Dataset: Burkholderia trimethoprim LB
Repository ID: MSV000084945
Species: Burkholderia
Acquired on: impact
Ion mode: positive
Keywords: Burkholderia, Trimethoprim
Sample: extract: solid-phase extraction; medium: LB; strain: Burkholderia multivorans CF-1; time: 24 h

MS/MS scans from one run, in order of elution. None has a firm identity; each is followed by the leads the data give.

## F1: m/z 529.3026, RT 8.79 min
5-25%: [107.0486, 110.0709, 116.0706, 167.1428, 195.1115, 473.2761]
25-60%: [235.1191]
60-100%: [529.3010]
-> Low-mass fragments fit 167.1428 C11H19O+, 116.0706 C5H10NO2+, 110.0709 C5H8N3+. Formula: undetermined. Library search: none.

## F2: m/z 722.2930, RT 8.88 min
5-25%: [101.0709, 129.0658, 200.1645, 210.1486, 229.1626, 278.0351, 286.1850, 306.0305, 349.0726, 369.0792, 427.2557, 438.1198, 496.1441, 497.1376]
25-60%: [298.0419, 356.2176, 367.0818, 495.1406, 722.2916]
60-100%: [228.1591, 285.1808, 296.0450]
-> Low-mass fragments fit 129.0658 C5H9N2O2+, 101.0709 C4H9N2O+. Formula: undetermined. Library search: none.

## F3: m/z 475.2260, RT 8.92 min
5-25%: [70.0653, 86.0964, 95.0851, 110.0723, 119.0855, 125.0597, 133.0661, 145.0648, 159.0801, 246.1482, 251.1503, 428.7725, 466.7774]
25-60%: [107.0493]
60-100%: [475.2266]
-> Low-mass fragments fit 125.0597 C7H9O2+, 119.0855 C9H11+, 107.0493 C7H7O+, 95.0851 C7H11+, 86.0964 C5H12N+, 70.0653 C4H8N+. Formula: undetermined. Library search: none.

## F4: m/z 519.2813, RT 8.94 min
0-5%: [70.0649 [C4H8N+], 116.0707 [C5H10NO2+], 167.1428 [C11H19O+], 201.1636 [C15H21+], 217.0727 [C10H9N4O2+], 247.0820, 281.0852, 314.0626, 331.0664]
5-25%: [105.0330 [C7H5O+], 110.0710 [C5H8N3+], 165.0411 [C6H5N4O2+], 207.0513 [C8H7N4O3+], 219.1745 [C15H23O+], 220.1781, 235.1189 [C11H15N4O2+], 273.0978 [C13H13N4O3+], 346.0892, 352.1379 [C17H22NO7+], 385.2252 [C23H31NO4+•]]
25-60%: [121.0649 [C8H9O+]]
60-100%: [519.2805 [C26H39N4O7+ (precursor)]]
-> Best ion formula, uncertain: C26H39N4O7+. This ion alone may not settle the call. Estimated probability 0.68.

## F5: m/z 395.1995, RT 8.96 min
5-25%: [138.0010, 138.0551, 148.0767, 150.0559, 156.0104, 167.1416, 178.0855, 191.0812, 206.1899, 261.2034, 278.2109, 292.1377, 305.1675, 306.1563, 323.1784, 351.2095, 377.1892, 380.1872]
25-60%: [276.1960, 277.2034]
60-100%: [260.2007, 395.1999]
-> Losses from the precursor: H2O to 377.1892, CO2 to 351.2095. Tentative formulas, best first: C20H31N2O4S+ (score 0.75, explains 75%). The first would be C20H30N2O4S as [M+H]+. If C20H31N2O4S+: main product ions: 377.1892 C20H29N2O3S+, 351.2095 C19H31N2O2S+, 323.1784 C17H27N2O2S+, 305.1675 C17H25N2OS+, 278.2109 C17H28NO2+, 276.1960 C17H26NO2+, 260.2007 C17H26NO+, 206.1899 C14H24N+, 191.0812 C10H11N2O2+, 178.0855 C10H12NO2+, 156.0104 C6H6NO2S+, 138.0551 C7H8NO2+, 138.0010 C6H4NOS+. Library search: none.

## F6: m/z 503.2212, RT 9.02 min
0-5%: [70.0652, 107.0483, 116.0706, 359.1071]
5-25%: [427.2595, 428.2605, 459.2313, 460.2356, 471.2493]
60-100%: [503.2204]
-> Losses from the precursor: CO2 to 459.2313. Low-mass fragments fit 116.0706 C5H10NO2+, 70.0652 C4H8N+. Formula: undetermined. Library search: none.

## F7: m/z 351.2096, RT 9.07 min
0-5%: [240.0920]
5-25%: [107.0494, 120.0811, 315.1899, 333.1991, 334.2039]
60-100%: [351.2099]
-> Losses from the precursor: H2O to 333.1991. Low-mass fragments fit 120.0811 C8H10N+, 107.0494 C7H7O+. Formula: undetermined. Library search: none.

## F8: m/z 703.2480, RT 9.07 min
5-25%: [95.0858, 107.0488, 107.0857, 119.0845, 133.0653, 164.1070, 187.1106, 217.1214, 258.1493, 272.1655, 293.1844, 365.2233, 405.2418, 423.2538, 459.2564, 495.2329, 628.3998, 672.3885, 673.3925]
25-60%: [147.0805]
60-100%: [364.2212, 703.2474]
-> Low-mass fragments fit 164.1070 C10H14NO+, 107.0857 C8H11+, 107.0488 C7H7O+, 95.0858 C7H11+. Formula: undetermined. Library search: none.

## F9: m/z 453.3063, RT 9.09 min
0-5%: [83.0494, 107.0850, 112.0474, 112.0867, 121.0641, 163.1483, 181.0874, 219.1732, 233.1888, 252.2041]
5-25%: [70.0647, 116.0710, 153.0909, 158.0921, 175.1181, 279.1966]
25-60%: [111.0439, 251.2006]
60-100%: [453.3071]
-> Low-mass fragments fit 163.1483 C12H19+, 158.0921 C6H12N3O2+, 116.0710 C5H10NO2+, 112.0867 C5H10N3+, 111.0439 C6H7O2+, 107.0850 C8H11+, 83.0494 C5H7O+, 70.0647 C4H8N+. Formula: undetermined. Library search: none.

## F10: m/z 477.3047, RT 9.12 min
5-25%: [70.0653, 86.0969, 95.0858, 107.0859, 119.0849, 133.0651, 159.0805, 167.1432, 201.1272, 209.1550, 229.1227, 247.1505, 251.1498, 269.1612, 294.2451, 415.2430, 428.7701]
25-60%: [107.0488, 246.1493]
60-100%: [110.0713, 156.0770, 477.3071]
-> Low-mass fragments fit 167.1432 C11H19O+, 156.0770 C6H10N3O2+, 119.0849 C9H11+, 110.0713 C5H8N3+, 107.0859 C8H11+, 107.0488 C7H7O+, 95.0858 C7H11+, 86.0969 C5H12N+, 70.0653 C4H8N+. Formula: undetermined. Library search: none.

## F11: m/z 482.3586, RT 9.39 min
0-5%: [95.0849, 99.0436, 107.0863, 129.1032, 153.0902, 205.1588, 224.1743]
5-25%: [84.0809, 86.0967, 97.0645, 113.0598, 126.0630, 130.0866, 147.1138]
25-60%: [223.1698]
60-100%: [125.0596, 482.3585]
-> Low-mass fragments fit 130.0866 C6H12NO2+, 125.0596 C7H9O2+, 113.0598 C6H9O2+, 97.0645 C6H9O+, 86.0967 C5H12N+, 84.0809 C5H10N+. Tentative formulas, best first: C26H48N3O5+ (score 0.42, explains 76%); C24H53NO6P+ (score 0.16, explains 76%). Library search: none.

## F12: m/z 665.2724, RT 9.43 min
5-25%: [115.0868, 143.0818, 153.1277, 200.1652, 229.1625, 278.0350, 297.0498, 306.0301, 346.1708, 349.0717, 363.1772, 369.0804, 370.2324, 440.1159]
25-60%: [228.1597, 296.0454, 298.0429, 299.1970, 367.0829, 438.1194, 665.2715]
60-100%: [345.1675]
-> Low-mass fragments fit 153.1277 C10H17O+, 143.0818 C6H11N2O2+, 115.0868 C5H11N2O+. Formula: undetermined. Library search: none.

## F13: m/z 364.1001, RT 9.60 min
0-5%: [257.0827, 275.0767, 285.1143, 286.0685 [C19H12NS+ loss of C2H6O3], 313.0565, 316.0711, 317.0868, 318.0954 [C20H16NOS+ loss of CH2O2], 333.0652, 347.0935]
5-25%: [256.0772, 270.0908 [C19H12NO+ loss of C2H6O2S], 282.0874, 303.0706 [C19H13NOS+•], 314.0631 [C20H12NOS+ loss of CH6O2], 315.0686, 330.0591 [C20H12NO2S+ loss of CH6O], 332.0684, 346.0898 [C21H16NO2S+ loss of H2O]]
25-60%: [281.0834 [C20H11NO+•], 331.0661 [C20H13NO2S+•]]
60-100%: [364.1000 [C21H18NO3S+ (precursor)]]
-> Ion C21H18NO3S+, likely [M+H]+ of C21H17NO3S; structure open. Estimated probability 0.78.

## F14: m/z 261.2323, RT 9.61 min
5-25%: [118.0656 [C8H8N+], 120.0807 [C8H10N+], 129.0689 [C10H9+], 132.0797 [C9H10N+], 133.0883, 135.0914 [C8H11N2+], 150.0910, 150.1138, 163.1221 [C10H15N2+ loss of C7H14], 175.1230 [C11H15N2+ loss of C6H14], 176.1294, 215.0855]
25-60%: [146.0966 [C10H12N+], 149.1073 [C9H13N2+]]
60-100%: [261.2324 [C17H29N2+ (precursor)]]
-> Best ion formula, uncertain: C17H29N2+. Estimated probability 0.51.

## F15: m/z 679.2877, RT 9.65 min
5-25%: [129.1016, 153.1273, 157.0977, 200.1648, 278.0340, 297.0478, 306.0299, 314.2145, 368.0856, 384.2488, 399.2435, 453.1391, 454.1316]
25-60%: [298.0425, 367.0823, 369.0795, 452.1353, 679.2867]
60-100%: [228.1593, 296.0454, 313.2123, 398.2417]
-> Low-mass fragments fit 153.1273 C10H17O+. Formula: undetermined. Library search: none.

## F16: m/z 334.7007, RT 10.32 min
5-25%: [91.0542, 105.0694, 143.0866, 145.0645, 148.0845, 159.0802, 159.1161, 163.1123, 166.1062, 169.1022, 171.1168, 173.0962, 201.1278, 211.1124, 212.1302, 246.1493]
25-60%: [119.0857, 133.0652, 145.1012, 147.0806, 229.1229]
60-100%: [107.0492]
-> Low-mass fragments fit 119.0857 C9H11+, 107.0492 C7H7O+, 105.0694 C8H9+, 91.0542 C7H7+. Formula: undetermined. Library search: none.

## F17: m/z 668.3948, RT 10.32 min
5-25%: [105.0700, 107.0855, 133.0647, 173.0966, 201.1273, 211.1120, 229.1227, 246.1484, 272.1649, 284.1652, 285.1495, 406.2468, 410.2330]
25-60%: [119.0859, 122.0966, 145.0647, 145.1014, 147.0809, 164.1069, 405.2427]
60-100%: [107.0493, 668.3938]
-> Tentative formulas, best first: C42H54NO6+ (score 0.82, explains 91%). The first would be C42H53NO6 as [M+H]+. If C42H54NO6+: main product ions: 410.2330 C25H32NO4+, 405.2427 C27H33O3+, 284.1652 C18H22NO2+, 272.1649 C17H22NO2+, 246.1484 C15H20NO2+, 229.1227 C15H17O2+, 211.1120 C15H15O+, 201.1273 C14H17O+, 173.0966 C12H13O+, 164.1069 C10H14NO+, 147.0809 C10H11O+, 145.1014 C11H13+, 145.0647 C10H9O+, 133.0647 C9H9O+, 122.0966 C8H12N+, 119.0859 C9H11+, 107.0855 C8H11+, 107.0493 C7H7O+, 105.0700 C8H9+. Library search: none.

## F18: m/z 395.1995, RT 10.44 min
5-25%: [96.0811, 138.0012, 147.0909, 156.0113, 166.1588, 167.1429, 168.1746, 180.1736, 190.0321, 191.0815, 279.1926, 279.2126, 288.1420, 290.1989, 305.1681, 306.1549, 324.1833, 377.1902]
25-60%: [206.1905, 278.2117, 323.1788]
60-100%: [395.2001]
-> Losses from the precursor: H2O to 377.1902. Tentative formulas, best first: C20H31N2O4S+ (score 0.86, explains 82%). The first would be C20H30N2O4S as [M+H]+. If C20H31N2O4S+: fragment formulas: 377.1902 C20H29N2O3S+, 323.1788 C17H27N2O2S+, 305.1681 C17H25N2OS+, 288.1420 C17H22NOS+, 278.2117 C17H28NO2+, 206.1905 C14H24N+, 191.0815 C10H11N2O2+, 190.0321 C10H8NOS+, 168.1746 C11H22N+, 167.1429 C11H19O+, 166.1588 C11H20N+, 156.0113 C6H6NO2S+, 147.0909 C9H11N2+, 138.0012 C6H4NOS+, 96.0811 C6H10N+. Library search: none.

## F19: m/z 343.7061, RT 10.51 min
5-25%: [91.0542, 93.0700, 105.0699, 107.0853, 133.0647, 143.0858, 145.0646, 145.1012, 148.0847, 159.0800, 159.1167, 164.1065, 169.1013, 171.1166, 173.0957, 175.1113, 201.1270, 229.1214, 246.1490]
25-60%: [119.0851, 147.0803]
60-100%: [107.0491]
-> Low-mass fragments fit 143.0858 C11H11+, 119.0851 C9H11+, 107.0853 C8H11+, 107.0491 C7H7O+, 105.0699 C8H9+, 93.0700 C7H9+, 91.0542 C7H7+. Formula: undetermined. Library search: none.

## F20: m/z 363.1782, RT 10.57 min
0-5%: [107.0486 [C7H7O+], 137.0204 [C5H6NaO3+], 166.0535, 250.1509, 259.0903, 345.1982]
5-25%: [319.1880 [C17H28NaO4+ loss of CO2]]
25-60%: [249.1465 [C13H22NaO3+]]
60-100%: [363.1779 [C18H28NaO6+ (precursor)]]
-> Ion C18H28NaO6+, likely [M+Na]+ of C18H28O6; structure open. Estimated probability 0.80.

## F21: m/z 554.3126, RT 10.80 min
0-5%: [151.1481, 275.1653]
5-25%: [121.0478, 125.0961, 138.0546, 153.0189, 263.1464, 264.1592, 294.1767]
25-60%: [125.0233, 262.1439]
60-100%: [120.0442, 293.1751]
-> Low-mass fragments fit 138.0546 C7H8NO2+, 125.0961 C8H13O+, 125.0233 C6H5O3+. Formula: undetermined. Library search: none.

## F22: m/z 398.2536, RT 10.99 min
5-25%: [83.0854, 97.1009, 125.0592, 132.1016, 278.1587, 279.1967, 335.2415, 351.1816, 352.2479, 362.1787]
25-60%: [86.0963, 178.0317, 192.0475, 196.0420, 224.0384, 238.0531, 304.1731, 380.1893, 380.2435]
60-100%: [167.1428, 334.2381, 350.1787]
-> Ion C21H36NO6+, likely [M+H]+ of C21H35NO6; structure open.
